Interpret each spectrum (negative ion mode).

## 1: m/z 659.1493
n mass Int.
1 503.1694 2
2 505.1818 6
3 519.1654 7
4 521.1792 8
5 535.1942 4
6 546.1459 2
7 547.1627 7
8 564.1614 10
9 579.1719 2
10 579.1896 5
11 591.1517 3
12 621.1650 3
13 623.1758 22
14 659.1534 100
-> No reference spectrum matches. Formula candidates: C32H32ClO13- (score 0.14, explains 93%). Losses from the precursor: HCl to 623.1758. Elutes at 176 s. Energy setting: 30.

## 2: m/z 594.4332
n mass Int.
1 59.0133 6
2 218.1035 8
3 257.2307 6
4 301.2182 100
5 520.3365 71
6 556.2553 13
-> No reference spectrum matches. Formula candidates: C34H60NO7- (score 0.69, explains 80%). If right, neutral C34H61NO7, [M-H]-. If C34H60NO7-: main product ions: 301.2182 C20H29O2-, 218.1035 C9H16NO5-, 59.0133 C2H3O2-. Elutes at 176 s. Energy setting: 30.

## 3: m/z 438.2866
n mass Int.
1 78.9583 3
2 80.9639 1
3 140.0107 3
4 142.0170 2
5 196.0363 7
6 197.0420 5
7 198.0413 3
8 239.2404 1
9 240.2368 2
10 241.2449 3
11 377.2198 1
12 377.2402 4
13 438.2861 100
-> Ion formula probably C21H43NO6P-. What was isolated is the M+2 isotope of that ion. Elutes at 181 s. Energy setting: 30.

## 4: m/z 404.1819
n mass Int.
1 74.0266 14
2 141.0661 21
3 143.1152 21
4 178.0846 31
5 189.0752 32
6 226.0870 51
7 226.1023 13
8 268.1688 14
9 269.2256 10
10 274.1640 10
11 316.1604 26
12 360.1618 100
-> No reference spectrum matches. Formula candidates: C17H30N3O6S- (score 0.09, explains 86%). Elutes at 182 s. Energy setting: 30.

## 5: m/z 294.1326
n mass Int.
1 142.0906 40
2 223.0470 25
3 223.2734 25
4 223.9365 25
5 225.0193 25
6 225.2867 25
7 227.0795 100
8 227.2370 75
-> [M-H]- of C15H21NO5; best candidate, uncertain: Boc-Ser(Bzl)-OH, CC(C)(C)OC(=O)NC(COCc1ccccc1)C(=O)O. Some main peaks are unassigned, so the spectrum may be mixed. Elutes at 170 s. Energy setting: 30.

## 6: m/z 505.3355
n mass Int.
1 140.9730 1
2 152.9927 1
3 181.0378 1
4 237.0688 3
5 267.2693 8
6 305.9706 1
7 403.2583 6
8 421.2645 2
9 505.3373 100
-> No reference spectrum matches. Formula candidates: C27H45N4O5- (score 0.11, explains 86%). Elutes at 174 s. Energy setting: 30.

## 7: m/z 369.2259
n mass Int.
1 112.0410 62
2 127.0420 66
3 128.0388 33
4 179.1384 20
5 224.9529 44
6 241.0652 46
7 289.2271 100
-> Ion formula probably C20H33O6-. This scan alone may not settle the call. Some main peaks are unassigned, so the spectrum may be mixed. Elutes at 182 s. Energy setting: 30.

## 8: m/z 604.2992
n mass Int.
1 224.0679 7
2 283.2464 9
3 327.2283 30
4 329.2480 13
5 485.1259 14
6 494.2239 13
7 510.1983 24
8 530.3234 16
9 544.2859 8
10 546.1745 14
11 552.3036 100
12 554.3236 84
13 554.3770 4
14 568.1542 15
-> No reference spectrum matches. Formula candidates: C35H43FN3O3S- (score 0.23, explains 74%). Elutes at 183 s. Energy setting: 30.

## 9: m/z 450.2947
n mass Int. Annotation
1 78.9592 2 O3P-
2 140.0101 4 C2H7NO4P-
3 196.0376 15
4 253.2551 8 C17H33O-
5 389.2435 4 C20H38O5P-
6 450.2980 100 C22H45NO6P- (precursor)
-> C22H45NO6P-; most likely C22H46NO6P as [M-H]-. No structure assigned. Class: Glycerophospholipids. Elutes at 181 s. Energy setting: 30.

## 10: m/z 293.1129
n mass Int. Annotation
1 88.0411 100 C3H6NO2-
2 186.0585 39
3 236.1103 44
-> Ion formula probably C14H17N2O5-. Elutes at 182 s. Energy setting: 30.
Ranked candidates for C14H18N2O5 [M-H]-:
Kelatorphan, CC(NC(=O)C(CC(=O)NO)Cc1ccccc1)C(=O)O 0.35
not listed 0.65

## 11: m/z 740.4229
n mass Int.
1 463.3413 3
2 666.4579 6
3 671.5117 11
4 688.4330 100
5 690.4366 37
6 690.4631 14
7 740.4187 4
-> Ion formula probably C40H66ClNO7P-. What was isolated is the M+2 isotope of that ion. Elutes at 174 s. Energy setting: 30.

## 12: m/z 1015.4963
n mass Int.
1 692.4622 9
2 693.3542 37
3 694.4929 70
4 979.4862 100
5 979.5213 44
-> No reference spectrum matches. No confident formula. Losses from the precursor: HCl to 979.5213, 2 H2O to 979.4862. The spectrum may be mixed. Elutes at 175 s. Energy setting: 30.

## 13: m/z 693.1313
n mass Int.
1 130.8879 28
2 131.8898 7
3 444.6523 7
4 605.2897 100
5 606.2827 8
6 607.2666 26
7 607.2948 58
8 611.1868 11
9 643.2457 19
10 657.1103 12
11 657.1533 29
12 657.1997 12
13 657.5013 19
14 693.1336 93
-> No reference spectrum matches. No confident formula. The spectrum may be mixed. Elutes at 172 s. Energy setting: 30.

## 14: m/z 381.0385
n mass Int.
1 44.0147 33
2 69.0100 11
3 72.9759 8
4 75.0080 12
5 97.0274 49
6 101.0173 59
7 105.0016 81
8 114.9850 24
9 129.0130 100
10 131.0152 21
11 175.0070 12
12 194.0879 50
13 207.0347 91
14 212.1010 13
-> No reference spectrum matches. No confident formula. Low-mass fragments fit 75.0080 C2H3O3-, 69.0100 C2HN2O-. Elutes at 182 s. Energy setting: 30.

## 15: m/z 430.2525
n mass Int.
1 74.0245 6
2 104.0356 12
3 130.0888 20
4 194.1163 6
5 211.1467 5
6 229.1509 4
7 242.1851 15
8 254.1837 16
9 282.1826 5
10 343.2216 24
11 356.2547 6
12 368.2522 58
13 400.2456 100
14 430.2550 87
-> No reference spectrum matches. No confident formula. Losses from the precursor: CH2O to 400.2456. Low-mass fragments fit 130.0888 C6H12NO2-, 74.0245 C2H4NO2-. Elutes at 173 s. Energy setting: 30.

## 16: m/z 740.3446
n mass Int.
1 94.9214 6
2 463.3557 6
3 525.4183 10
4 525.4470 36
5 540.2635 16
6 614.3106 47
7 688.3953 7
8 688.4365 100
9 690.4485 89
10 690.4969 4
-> Ion formula probably C34H54F3NO11P-. Another ion of the same compound would help confirm this. Some main peaks are unassigned, so the spectrum may be mixed. The spectrum may be mixed. Elutes at 170 s. Energy setting: 30.

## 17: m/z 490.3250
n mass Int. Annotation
1 78.9589 1 O3P-
2 140.0099 3 C2H7NO4P-
3 193.9788 1
4 195.9704 1
5 196.0376 8
6 224.0641 1
7 248.9729 1
8 248.9906 1
9 250.9742 2
10 293.2863 4 C20H37O-
11 301.9789 1
12 303.9799 1
13 429.2709 4
14 490.3266 100 C25H49NO6P- (precursor)
-> A weak lead: LPE O-20:2, C25H50NO6P, [M-H]-. This scan alone may not settle the call. Elutes at 175 s. Energy setting: 30.

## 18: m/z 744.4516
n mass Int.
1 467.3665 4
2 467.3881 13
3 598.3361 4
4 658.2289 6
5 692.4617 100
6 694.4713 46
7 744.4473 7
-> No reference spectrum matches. Formula candidates: C42H67NO8P- (score 0.11, explains 91%). Elutes at 175 s. Energy setting: 30.

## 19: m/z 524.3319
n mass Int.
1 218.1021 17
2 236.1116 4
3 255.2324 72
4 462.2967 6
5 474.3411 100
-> Composition C25H51NO8P-; not identified further. Another ion of the same compound would help confirm this. Elutes at 182 s. Energy setting: 30.

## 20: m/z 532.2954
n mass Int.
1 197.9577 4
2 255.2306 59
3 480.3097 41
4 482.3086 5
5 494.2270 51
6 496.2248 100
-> Ion formula probably C24H50ClNO7P-. What was isolated is the M+2 isotope of that ion. The spectrum may be mixed. Elutes at 181 s. Energy setting: 30.

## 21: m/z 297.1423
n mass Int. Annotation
1 114.0570 39 C5H8NO2-
2 138.0854 14
3 138.0966 45
4 154.9315 5
5 182.0820 100 C9H12NO3-
-> Ion formula probably C14H21N2O5-. Class: Carboxylic acids and derivatives. Elutes at 175 s. Energy setting: 30.

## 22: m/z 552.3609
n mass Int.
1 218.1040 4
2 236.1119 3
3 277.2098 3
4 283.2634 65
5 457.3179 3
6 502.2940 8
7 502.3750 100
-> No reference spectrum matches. Formula candidates: C27H55NO8P- (score 0.41, explains 78%). Elutes at 178 s. Energy setting: 30.

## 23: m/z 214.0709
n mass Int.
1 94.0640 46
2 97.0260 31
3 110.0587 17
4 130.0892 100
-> Ion formula probably C9H12NO5-. Another ion of the same compound would help confirm this. Some main peaks are unassigned, so the spectrum may be mixed. Elutes at 179 s. Energy setting: 30.

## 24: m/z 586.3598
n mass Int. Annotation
1 311.2936 24 C20H39O2-
2 536.3677 100
-> Probably LPC 20:0, C28H58NO7P, as [M+Cl]-. Elutes at 181 s. Energy setting: 30.

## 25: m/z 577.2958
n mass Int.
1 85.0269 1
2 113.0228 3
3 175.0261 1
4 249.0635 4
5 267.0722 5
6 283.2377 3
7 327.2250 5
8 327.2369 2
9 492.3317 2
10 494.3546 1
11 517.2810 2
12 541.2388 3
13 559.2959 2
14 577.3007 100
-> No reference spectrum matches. No confident formula. Losses from the precursor: C2H4O2 to 517.2810. Elutes at 177 s. Energy setting: 30.

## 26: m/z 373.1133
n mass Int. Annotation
1 88.0407 15 C3H6NO2-
2 113.0756 4
3 160.0755 4
4 186.0526 10 C5H13ClNO4-
5 204.0648 36 C11H10NO3-
6 231.1089 8
7 275.1113 7
8 293.1137 100
-> C16H22ClN2O6-; most likely C16H22N2O6 as [M+Cl]-. No structure assigned. Another ion of the same compound would help confirm this. Elutes at 182 s. Energy setting: 30.

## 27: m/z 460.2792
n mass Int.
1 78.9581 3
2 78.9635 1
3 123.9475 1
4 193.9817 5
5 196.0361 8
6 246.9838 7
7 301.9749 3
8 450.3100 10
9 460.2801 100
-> Composition C23H43NO6P-; not identified further. This scan alone may not settle the call. Elutes at 179 s. Energy setting: 30.

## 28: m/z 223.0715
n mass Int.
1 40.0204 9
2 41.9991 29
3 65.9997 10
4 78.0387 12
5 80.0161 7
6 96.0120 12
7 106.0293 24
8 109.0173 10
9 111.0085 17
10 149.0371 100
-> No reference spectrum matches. Formula candidates: C10H11N2O4- (score 0.86, explains 76%). If right, neutral C10H12N2O4, [M-H]-. If C10H11N2O4-: fragment formulas: 149.0371 C7H5N2O2-, 111.0085 C5H3O3-, 106.0293 C6H4NO-, 65.9997 C3NO-, 41.9991 CNO-, 40.0204 C2H2N-. Elutes at 181 s. Energy setting: 30.

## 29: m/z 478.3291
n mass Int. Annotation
1 140.9794 4
2 193.9715 2
3 196.0379 27
4 281.2486 27 C18H33O2-
5 281.2787 2
6 404.2561 6 C20H39NO5P-
7 478.3328 100 C24H49NO6P- (precursor)
-> Probably LPE O-19:1, C24H50NO6P, as [M-H]-. Elutes at 179 s. Energy setting: 30.

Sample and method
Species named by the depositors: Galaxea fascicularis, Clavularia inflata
Acquired on: ABI Sciex 6600 TripleTOF
Sample metadata: time: 72 h; material: whole coral holobiont; treatment: control (27 °C); method: HILIC, negative mode; chromatography: HILIC; ACQUITY UPLC BEH Amide (100 x 2.1mm,1.7um)
Study: Lineage-Specific Thermal Tolerance Mechanisms in Stony and Soft Corals: Insights from Photophysiology and Metabolomics
